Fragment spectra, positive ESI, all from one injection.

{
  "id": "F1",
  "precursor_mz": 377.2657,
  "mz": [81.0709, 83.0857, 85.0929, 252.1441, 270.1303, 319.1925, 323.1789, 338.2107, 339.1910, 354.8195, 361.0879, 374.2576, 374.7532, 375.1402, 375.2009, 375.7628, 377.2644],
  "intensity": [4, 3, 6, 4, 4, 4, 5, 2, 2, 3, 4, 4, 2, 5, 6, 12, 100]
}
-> The ion is C21H38NaO4+. Another ion of the same compound would help confirm this. Observed at 8.9 min.

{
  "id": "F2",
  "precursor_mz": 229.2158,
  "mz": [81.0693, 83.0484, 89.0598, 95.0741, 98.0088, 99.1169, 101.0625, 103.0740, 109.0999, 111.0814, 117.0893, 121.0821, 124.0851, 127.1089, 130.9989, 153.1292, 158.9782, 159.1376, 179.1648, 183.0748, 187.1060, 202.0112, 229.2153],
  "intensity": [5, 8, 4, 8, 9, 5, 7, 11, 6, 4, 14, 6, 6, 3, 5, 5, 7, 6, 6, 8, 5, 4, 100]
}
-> Ion C14H29O2+, likely [M+H]+ of C14H28O2; structure open. Observed at 9.0 min.

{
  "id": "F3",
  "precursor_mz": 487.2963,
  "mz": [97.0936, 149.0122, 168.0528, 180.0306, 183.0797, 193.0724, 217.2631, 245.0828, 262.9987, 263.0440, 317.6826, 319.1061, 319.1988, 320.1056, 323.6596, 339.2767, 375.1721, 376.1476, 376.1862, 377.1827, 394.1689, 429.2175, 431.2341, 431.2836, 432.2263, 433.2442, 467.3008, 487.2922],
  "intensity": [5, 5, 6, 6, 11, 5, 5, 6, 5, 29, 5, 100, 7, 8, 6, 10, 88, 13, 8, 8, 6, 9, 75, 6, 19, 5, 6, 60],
  "annotation": ["", "", "", "", "C13H11O+", "", "", "", "", "C13H12O4P+", "", "C17H20O4P+", "", "", "", "", "C21H28O4P+", "", "", "", "", "C25H34O4P+ loss of C4H10", "C25H36O4P+ loss of C4H8", "", "", "", "", "precursor"]
}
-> Ion C29H44O4P+, likely [M+H]+ of C29H43O4P; structure open. Likely class: Organic phosphoric acids and derivatives. Observed at 8.9 min.
Chance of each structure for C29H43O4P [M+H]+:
- CC(C)(C)c1cc2c(c(C(C)(C)C)c1)OP(=O)(O)Oc1c(cc(C(C)(C)C)cc1C(C)(C)C)C2 (53%)
- CC(C)(C)c1ccc2c(C(C)(C)C)c1Cc1c(C(C)(C)C)ccc(c1C(C)(C)C)OP(=O)(O)O2 (4%)
- COP1(=O)Oc2c(cc(C(C)(C)C)cc2C(C)(C)C)-c2cc(C(C)(C)C)cc(C(C)(C)C)c2O1 (4%)
- CC(C)(C)c1cc2c(c(C(C)(C)C)c1)Cc1c(cc(C(C)(C)C)cc1C(C)(C)C)OP(=O)(O)O2 (4%)
- none of these (35%)

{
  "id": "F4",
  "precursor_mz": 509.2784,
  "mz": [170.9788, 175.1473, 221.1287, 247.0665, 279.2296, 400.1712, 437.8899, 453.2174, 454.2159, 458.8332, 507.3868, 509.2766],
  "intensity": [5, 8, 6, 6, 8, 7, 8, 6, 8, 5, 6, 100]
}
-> Best ion formula, uncertain: C29H43NaO4P+. Another ion of the same compound would help confirm this. Observed at 9.0 min.

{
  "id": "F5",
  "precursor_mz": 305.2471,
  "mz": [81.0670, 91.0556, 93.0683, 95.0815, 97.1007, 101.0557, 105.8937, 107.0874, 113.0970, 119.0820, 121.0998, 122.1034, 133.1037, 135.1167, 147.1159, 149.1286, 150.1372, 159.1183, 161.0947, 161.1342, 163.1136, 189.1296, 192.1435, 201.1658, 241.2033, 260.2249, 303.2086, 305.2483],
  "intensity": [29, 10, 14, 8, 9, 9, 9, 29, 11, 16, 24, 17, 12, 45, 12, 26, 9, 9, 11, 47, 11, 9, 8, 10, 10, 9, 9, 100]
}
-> The ion is C20H33O2+. Observed at 8.7 min.

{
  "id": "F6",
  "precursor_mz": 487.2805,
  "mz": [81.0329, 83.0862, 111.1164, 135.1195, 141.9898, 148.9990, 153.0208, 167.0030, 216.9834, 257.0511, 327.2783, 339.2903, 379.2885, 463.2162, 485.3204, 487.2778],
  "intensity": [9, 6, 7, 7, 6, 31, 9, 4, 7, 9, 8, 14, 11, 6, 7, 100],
  "annotation": ["C5H5O+", "C6H11+", "C8H15+", "", "", "", "", "", "", "", "", "C21H39O3+", "", "", "", "precursor"]
}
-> Best ion formula, uncertain: C23H45NaO7P+. Another ion of the same compound would help confirm this. Observed at 8.7 min.

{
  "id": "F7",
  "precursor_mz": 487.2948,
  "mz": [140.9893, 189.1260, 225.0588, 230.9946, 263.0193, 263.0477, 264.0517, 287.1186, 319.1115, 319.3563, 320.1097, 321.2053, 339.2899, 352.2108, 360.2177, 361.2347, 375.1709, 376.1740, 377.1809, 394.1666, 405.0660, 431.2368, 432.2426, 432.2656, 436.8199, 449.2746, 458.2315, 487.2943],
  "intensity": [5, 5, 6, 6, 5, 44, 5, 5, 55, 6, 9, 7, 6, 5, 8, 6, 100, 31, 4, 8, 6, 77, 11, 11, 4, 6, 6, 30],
  "annotation": ["", "C13H17O+", "", "", "", "", "", "", "", "", "", "", "", "", "", "", "C21H28O4P+", "", "", "", "", "C25H36O4P+ loss of C4H8", "", "", "", "", "", "precursor"]
}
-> Tentatively CC(C)(C)c1cc2c(c(C(C)(C)C)c1)OP(=O)(O)Oc1c(cc(C(C)(C)C)cc1C(C)(C)C)C2 (C29H43O4P, [M+H]+). Likely class: Organic phosphoric acids and derivatives. Observed at 8.9 min.
Chance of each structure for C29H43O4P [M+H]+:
- CC(C)(C)c1cc2c(c(C(C)(C)C)c1)OP(=O)(O)Oc1c(cc(C(C)(C)C)cc1C(C)(C)C)C2 (54%)
- COP1(=O)Oc2c(cc(C(C)(C)C)cc2C(C)(C)C)-c2cc(C(C)(C)C)cc(C(C)(C)C)c2O1 (3%)
- CC(C)(C)c1cc(C(C)(C)C)c2cc1Cc1cc(c(C(C)(C)C)cc1C(C)(C)C)OP(=O)(O)O2 (3%)
- none of these (40%)

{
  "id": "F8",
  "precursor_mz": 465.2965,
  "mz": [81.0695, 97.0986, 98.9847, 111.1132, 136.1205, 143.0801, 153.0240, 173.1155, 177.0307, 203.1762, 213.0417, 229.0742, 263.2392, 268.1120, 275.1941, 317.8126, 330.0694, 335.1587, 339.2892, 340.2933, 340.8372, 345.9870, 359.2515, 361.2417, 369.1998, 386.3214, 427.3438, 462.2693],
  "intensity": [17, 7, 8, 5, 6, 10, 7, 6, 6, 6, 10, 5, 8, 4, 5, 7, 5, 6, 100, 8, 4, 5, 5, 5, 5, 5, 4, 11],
  "annotation": ["C6H9+", "", "H4O4P+", "", "", "", "", "C9H17O3+", "C6H10O4P+", "", "", "", "", "", "", "", "", "C15H28O6P+", "C21H39O3+", "", "", "", "", "", "C16H34O7P+ loss of C7H12", "", "", ""]
}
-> Best ion formula, uncertain: C23H46O7P+. Observed at 8.8 min.
Chance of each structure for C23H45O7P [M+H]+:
- CCCCCCCCC=CCCCCCCCC(=O)OCC(O)COP(=O)(O)OCC (38%)
- CCCCCCCCC=CCCCCCCCC(=O)OCC(O)COP(=O)(OC)OC (5%)
- none of these (57%)

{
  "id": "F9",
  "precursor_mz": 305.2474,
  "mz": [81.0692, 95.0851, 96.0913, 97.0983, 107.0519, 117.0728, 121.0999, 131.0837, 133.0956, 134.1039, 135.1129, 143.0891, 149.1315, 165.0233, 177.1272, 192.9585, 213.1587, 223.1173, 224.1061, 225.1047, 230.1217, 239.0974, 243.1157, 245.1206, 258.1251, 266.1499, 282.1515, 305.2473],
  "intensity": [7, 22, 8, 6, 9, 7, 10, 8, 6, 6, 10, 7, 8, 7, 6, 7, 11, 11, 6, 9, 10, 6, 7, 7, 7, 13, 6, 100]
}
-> The ion is C20H33O2+. Observed at 8.7 min.

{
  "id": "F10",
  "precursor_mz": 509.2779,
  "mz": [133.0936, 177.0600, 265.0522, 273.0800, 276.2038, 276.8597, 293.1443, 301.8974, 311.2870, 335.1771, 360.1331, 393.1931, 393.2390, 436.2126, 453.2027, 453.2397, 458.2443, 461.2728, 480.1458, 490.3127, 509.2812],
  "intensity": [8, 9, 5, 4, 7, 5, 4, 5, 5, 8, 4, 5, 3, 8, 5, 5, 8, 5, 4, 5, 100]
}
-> Best ion formula, uncertain: C29H43NaO4P+. Another ion of the same compound would help confirm this. Observed at 8.9 min.

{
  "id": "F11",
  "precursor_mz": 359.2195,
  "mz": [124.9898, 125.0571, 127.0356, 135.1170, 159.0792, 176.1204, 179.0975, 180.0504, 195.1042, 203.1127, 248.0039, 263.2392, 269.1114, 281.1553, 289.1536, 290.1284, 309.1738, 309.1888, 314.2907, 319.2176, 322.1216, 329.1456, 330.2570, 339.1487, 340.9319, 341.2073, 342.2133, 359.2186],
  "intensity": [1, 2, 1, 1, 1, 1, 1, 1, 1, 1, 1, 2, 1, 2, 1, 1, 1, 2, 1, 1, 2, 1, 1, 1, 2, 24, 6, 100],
  "annotation": ["", "C5H10NaO2+", "C4H8NaO3+", "C10H15+", "C11H11O+", "", "", "", "", "", "", "", "", "", "", "", "", "", "", "", "", "", "", "", "", "C20H30NaO3+ loss of H2O", "", "precursor"]
}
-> Ion C20H32NaO4+, likely [M+Na]+ of C20H32O4; structure open. Observed at 8.9 min.

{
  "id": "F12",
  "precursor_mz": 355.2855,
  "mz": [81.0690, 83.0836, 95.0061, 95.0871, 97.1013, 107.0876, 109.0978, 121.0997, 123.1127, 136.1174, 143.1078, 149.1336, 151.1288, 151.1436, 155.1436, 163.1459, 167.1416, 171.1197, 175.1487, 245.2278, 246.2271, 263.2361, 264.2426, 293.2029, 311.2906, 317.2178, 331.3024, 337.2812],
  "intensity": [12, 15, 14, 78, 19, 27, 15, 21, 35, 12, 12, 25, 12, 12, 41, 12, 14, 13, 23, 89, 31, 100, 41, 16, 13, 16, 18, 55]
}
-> A weak lead: MG 18:2, C21H38O4, [M+H]+. Much of the strong signal is not assigned to this ion. Observed at 8.8 min.

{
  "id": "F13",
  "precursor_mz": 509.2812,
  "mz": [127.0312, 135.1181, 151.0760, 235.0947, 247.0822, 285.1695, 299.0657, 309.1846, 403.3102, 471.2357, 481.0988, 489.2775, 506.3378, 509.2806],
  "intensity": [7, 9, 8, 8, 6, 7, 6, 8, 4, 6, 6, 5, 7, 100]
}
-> Best ion formula, uncertain: C29H43NaO4P+. Another ion of the same compound would help confirm this. Observed at 9.0 min.

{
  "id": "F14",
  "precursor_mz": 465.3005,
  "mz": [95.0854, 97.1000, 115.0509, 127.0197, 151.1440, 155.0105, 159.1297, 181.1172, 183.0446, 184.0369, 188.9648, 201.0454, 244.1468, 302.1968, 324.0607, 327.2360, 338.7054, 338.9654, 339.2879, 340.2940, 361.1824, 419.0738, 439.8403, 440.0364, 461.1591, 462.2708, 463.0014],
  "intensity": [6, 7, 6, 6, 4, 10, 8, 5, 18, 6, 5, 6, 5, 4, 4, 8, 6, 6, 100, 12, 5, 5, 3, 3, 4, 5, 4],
  "annotation": ["C7H11+", "C7H13+", "", "", "", "C3H8O5P+", "", "", "", "", "", "", "", "", "", "", "", "", "C21H39O3+", "", "", "", "", "", "", "", ""]
}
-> Best ion formula, uncertain: C23H46O7P+. This scan alone may not settle the call. Observed at 8.8 min.
Chance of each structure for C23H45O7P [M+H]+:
- CCCCCCCCC=CCCCCCCCC(=O)OCC(O)COP(=O)(O)OCC (28%)
- CCCCCCCCC=CCCCCCCCC(=O)OCC(O)COP(=O)(OC)OC (20%)
- none of these (52%)

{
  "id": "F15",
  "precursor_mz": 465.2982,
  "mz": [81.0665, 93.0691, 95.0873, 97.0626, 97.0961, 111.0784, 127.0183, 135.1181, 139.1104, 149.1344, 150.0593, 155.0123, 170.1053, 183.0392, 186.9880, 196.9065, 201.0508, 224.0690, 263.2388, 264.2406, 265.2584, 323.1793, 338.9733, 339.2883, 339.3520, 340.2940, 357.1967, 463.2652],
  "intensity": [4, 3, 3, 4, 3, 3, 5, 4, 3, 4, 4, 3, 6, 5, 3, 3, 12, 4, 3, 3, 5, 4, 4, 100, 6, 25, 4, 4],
  "annotation": ["", "", "", "", "", "", "", "", "", "", "", "", "", "", "", "", "C5H14O6P+", "", "", "", "", "", "", "C21H39O3+", "", "", "", ""]
}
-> Best ion formula, uncertain: C23H46O7P+. This scan alone may not settle the call. Observed at 8.7 min.
Chance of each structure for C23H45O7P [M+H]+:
- CCCCCCCCC=CCCCCCCCC(=O)OCC(O)COP(=O)(O)OCC (28%)
- CCCCCCCCC=CCCCCCCCC(=O)OCC(O)COP(=O)(OC)OC (20%)
- none of these (52%)

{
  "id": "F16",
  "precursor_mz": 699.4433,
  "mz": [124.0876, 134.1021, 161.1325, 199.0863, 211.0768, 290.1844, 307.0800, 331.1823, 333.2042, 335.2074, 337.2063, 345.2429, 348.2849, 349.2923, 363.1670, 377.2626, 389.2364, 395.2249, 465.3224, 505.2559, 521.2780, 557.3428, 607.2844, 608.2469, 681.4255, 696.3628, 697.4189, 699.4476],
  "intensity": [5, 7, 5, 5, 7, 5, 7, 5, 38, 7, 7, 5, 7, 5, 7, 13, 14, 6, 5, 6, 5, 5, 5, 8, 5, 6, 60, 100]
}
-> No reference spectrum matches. Formula: undetermined. Small ions: 161.1325 C12H17+. Observed at 8.9 min.

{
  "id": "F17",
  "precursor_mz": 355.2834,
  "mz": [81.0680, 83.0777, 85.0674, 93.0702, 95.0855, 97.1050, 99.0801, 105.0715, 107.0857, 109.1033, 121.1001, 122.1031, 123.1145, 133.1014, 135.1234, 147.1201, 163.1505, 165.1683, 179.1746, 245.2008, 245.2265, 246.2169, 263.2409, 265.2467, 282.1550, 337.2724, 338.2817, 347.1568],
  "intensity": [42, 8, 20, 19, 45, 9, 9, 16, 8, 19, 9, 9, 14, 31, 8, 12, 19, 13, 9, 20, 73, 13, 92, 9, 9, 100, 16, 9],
  "annotation": ["", "", "", "C7H9+", "C7H11+", "", "C6H11O+", "", "C8H11+", "", "C9H13+", "", "", "C10H13+", "", "", "", "", "", "", "C18H29+", "", "", "", "", "C21H37O3+ loss of H2O", "", ""]
}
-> A weak lead: MG 18:2, C21H38O4, [M+H]+. Observed at 8.9 min.

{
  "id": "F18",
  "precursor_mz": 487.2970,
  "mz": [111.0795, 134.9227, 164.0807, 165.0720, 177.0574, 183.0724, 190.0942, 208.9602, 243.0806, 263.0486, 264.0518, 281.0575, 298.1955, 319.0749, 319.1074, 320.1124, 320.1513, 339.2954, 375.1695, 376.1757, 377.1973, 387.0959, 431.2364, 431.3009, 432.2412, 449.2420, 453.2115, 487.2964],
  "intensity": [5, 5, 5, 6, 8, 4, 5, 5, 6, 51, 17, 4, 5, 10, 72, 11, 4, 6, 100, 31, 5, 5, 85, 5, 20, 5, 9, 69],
  "annotation": ["C7H11O+", "", "", "", "", "", "", "", "C18H11O+", "", "", "", "", "", "C17H20O4P+", "", "", "", "C21H28O4P+", "", "", "", "C25H36O4P+ loss of C4H8", "", "", "", "", "precursor"]
}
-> Tentatively CC(C)(C)c1cc2c(c(C(C)(C)C)c1)OP(=O)(O)Oc1c(cc(C(C)(C)C)cc1C(C)(C)C)C2 (C29H43O4P, [M+H]+). Likely class: Organic phosphoric acids and derivatives. Observed at 8.9 min.
Chance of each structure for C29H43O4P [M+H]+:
- CC(C)(C)c1cc2c(c(C(C)(C)C)c1)OP(=O)(O)Oc1c(cc(C(C)(C)C)cc1C(C)(C)C)C2 (54%)
- COP1(=O)Oc2c(cc(C(C)(C)C)cc2C(C)(C)C)-c2cc(C(C)(C)C)cc(C(C)(C)C)c2O1 (3%)
- CC(C)(C)c1cc(C(C)(C)C)c2cc1Cc1cc(c(C(C)(C)C)cc1C(C)(C)C)OP(=O)(O)O2 (3%)
- none of these (40%)

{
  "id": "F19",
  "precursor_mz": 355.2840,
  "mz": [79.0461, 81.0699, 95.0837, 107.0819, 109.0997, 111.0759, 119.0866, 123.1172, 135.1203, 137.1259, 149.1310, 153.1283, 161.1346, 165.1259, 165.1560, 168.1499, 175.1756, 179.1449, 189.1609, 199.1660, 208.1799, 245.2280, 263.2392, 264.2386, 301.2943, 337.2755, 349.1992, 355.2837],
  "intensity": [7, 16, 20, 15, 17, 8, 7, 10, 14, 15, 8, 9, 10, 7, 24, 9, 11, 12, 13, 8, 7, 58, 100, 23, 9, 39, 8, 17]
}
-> The ion is C21H39O4+. Observed at 8.9 min.

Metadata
Source given for the study: Citrus sinensis
Instrument: maXis 4G
Preparation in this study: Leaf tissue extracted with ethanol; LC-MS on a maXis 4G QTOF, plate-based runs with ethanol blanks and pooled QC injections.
Extract: ethanol
Material: leaf
Study: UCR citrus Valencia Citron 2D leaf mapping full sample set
